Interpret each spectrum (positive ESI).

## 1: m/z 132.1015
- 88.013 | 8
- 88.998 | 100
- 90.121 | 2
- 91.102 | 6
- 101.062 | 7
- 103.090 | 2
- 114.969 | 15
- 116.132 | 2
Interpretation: Tentative composition C6H14NO2+. A better scan would help confirm this. Some main peaks are unassigned, so the spectrum may be mixed. Observed at 4.7 min.

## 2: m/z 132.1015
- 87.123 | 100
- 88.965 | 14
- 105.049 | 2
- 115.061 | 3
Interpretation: Tentative composition C6H14NO2+. Some main peaks are unassigned, so the spectrum may be mixed. Observed at 5.0 min.

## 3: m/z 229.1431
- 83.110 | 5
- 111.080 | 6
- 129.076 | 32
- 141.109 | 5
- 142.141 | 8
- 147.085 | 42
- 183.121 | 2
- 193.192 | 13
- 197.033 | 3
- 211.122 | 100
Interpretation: Tentative composition C12H21O4+. A better scan would help confirm this. Some main peaks are unassigned, so the spectrum may be mixed. Observed at 4.9 min.

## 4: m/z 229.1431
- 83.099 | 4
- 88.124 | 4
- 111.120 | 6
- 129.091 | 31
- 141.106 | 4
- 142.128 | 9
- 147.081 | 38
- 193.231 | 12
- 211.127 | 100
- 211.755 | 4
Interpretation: Tentative composition C12H21O4+. A better scan would help confirm this. Some main peaks are unassigned, so the spectrum may be mixed. Observed at 4.7 min.

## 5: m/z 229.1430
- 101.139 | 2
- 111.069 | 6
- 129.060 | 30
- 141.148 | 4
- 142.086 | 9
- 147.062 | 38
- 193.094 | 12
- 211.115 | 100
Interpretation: Ion formula C12H21O4+; adduct and structure open. A better scan would help confirm this. Some main peaks are unassigned, so the spectrum may be mixed. Observed at 4.7 min.

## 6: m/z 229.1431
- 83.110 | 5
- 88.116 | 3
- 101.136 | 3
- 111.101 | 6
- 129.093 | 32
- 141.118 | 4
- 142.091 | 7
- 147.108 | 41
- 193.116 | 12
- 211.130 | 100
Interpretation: Tentative composition C12H21O4+. A better scan would help confirm this. Observed at 4.8 min.

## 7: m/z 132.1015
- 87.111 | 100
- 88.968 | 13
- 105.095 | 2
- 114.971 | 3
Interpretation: Tentative composition C6H14NO2+. Some main peaks are unassigned, so the spectrum may be mixed. Observed at 4.7 min.

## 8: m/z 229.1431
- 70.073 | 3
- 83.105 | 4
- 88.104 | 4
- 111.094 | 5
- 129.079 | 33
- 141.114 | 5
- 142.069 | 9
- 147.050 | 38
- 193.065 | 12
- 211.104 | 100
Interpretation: Tentative composition C12H21O4+. A better scan would help confirm this. Some main peaks are unassigned, so the spectrum may be mixed. Observed at 4.8 min.

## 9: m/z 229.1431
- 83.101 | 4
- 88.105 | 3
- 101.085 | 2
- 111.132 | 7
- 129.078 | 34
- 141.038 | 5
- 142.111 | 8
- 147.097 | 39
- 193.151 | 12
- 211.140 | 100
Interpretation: Ion formula C12H21O4+; adduct and structure open. A better scan would help confirm this. Some main peaks are unassigned, so the spectrum may be mixed. Observed at 4.8 min.

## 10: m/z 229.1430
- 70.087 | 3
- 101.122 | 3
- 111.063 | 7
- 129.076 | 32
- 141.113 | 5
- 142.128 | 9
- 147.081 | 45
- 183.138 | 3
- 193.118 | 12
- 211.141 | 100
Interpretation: Tentative composition C12H21O4+. A better scan would help confirm this. Some main peaks are unassigned, so the spectrum may be mixed. Observed at 4.7 min.

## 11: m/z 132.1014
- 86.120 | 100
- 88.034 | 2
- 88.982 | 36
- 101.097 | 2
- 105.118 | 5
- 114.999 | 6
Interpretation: Tentative composition C6H14NO2+. Some main peaks are unassigned, so the spectrum may be mixed. Observed at 4.7 min.

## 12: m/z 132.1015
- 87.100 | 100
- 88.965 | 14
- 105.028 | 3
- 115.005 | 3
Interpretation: Tentative composition C6H14NO2+. Some main peaks are unassigned, so the spectrum may be mixed. Observed at 4.9 min.

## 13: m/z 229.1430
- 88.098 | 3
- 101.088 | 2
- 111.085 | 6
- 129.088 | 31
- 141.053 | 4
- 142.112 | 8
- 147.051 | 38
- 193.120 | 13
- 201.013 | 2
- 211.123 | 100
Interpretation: Tentative composition C12H21O4+. A better scan would help confirm this. Some main peaks are unassigned, so the spectrum may be mixed. Observed at 4.8 min.

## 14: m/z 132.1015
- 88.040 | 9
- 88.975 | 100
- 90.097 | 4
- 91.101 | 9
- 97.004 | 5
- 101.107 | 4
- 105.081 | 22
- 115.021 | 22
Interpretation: Tentative composition C6H14NO2+. Some main peaks are unassigned, so the spectrum may be mixed. Observed at 5.0 min.

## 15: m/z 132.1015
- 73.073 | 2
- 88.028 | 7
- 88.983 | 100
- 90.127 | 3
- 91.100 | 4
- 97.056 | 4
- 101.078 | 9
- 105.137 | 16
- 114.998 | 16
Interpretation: Tentative composition C6H14NO2+. Some main peaks are unassigned, so the spectrum may be mixed. Observed at 4.7 min.

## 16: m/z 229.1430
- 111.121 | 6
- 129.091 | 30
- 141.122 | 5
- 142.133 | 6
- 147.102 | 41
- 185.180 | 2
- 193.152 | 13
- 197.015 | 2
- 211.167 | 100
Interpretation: Tentative composition C12H21O4+. A better scan would help confirm this. Some main peaks are unassigned, so the spectrum may be mixed. Observed at 5.0 min.

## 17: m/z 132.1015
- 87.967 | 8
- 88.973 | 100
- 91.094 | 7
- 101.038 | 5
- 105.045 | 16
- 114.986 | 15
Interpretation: Tentative composition C6H14NO2+. A better scan would help confirm this. Some main peaks are unassigned, so the spectrum may be mixed. Observed at 4.7 min.

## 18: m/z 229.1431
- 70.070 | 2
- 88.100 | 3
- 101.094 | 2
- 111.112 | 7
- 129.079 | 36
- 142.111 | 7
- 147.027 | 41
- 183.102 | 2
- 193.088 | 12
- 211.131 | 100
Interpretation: Tentative composition C12H21O4+. A better scan would help confirm this. Observed at 4.9 min.
Peak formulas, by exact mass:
211.131: C12H19O3+ (loss of H2O)

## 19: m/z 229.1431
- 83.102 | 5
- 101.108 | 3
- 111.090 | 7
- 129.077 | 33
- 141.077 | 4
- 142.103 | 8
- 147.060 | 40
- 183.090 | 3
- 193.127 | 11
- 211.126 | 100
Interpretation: Tentative composition C12H21O4+. A better scan would help confirm this. Some main peaks are unassigned, so the spectrum may be mixed. Observed at 4.9 min.

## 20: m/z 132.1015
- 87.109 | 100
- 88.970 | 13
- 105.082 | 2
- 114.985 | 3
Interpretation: Tentative composition C6H14NO2+. Some main peaks are unassigned, so the spectrum may be mixed. Observed at 4.8 min.

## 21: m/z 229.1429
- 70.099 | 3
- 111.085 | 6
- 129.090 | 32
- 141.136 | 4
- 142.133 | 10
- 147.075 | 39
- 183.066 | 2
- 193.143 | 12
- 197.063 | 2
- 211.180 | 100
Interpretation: Tentative composition C12H21O4+. A better scan would help confirm this. Some main peaks are unassigned, so the spectrum may be mixed. Observed at 4.7 min.

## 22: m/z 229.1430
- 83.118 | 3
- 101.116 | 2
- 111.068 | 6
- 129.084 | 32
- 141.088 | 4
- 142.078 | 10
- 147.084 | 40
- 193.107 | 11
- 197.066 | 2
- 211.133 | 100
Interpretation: Ion C12H21O4+, likely [M+H]+ of C12H20O4; structure open. Observed at 4.7 min.
Peak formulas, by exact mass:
211.133: C12H19O3+ (loss of H2O)

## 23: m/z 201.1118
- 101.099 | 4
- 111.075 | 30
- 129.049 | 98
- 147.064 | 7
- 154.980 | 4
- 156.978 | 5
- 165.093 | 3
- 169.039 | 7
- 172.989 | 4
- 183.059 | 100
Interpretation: Tentative composition C10H17O4+. A better scan would help confirm this. Some main peaks are unassigned, so the spectrum may be mixed. Observed at 4.9 min.

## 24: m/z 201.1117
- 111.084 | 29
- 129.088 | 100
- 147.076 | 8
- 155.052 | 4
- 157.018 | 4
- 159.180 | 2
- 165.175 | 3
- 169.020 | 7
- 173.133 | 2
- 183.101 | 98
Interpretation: Tentative composition C10H17O4+. A better scan would help confirm this. Some main peaks are unassigned, so the spectrum may be mixed. Observed at 4.9 min.

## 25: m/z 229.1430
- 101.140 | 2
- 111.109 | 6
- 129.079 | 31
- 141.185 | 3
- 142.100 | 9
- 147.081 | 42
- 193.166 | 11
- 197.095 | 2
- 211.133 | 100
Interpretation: Tentative composition C12H21O4+. A better scan would help confirm this. Observed at 4.7 min.
Peak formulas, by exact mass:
211.133: C12H19O3+ (loss of H2O)
147.081: C10H11O+ (loss of C2H10O3)

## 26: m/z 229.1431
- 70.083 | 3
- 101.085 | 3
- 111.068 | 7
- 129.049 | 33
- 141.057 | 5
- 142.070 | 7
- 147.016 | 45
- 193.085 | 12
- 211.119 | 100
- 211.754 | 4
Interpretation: Tentative composition C12H21O4+. A better scan would help confirm this. Some main peaks are unassigned, so the spectrum may be mixed. Observed at 4.9 min.

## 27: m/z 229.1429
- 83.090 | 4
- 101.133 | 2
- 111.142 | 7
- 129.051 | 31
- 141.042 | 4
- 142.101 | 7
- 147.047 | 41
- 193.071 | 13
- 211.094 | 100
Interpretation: Tentative composition C12H21O4+. A better scan would help confirm this. Some main peaks are unassigned, so the spectrum may be mixed. Observed at 5.0 min.

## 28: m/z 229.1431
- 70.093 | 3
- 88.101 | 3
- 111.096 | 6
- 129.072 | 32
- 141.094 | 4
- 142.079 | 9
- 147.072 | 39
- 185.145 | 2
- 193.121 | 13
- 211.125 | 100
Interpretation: Tentative composition C12H21O4+. Some main peaks are unassigned, so the spectrum may be mixed. Observed at 4.9 min.

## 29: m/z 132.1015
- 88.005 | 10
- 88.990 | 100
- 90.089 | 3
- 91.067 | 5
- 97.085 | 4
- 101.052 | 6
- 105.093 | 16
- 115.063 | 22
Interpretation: Tentative composition C6H14NO2+. Some main peaks are unassigned, so the spectrum may be mixed. Observed at 4.8 min.

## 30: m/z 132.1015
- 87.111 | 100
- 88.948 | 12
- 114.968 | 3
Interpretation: Tentative composition C6H14NO2+. Some main peaks are unassigned, so the spectrum may be mixed. Observed at 4.7 min.

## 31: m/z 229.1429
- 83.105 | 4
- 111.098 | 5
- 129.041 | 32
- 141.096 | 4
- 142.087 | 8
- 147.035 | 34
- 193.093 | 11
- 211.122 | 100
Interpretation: Tentative composition C12H21O4+. A better scan would help confirm this. Some main peaks are unassigned, so the spectrum may be mixed. Observed at 4.8 min.

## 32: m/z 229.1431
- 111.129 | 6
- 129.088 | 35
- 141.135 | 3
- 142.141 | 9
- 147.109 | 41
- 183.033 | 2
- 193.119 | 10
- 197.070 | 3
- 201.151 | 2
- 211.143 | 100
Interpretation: Tentative composition C12H21O4+. A better scan would help confirm this. Some main peaks are unassigned, so the spectrum may be mixed. Observed at 4.8 min.

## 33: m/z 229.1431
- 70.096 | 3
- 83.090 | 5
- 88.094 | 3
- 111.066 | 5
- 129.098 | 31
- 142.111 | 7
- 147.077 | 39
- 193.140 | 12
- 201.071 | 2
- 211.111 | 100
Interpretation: Tentative composition C12H21O4+. A better scan would help confirm this. Some main peaks are unassigned, so the spectrum may be mixed. Observed at 4.9 min.

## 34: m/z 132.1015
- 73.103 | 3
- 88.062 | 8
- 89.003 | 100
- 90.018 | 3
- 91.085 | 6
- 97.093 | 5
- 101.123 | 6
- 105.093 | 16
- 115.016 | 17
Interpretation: Tentative composition C6H14NO2+. Some main peaks are unassigned, so the spectrum may be mixed. Observed at 4.8 min.

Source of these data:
Species: Homo sapiens
Mass spectrometer: LTQ Orbitrap Velos (Thermo Scientific)
Run details: material: maternal plasma
Title: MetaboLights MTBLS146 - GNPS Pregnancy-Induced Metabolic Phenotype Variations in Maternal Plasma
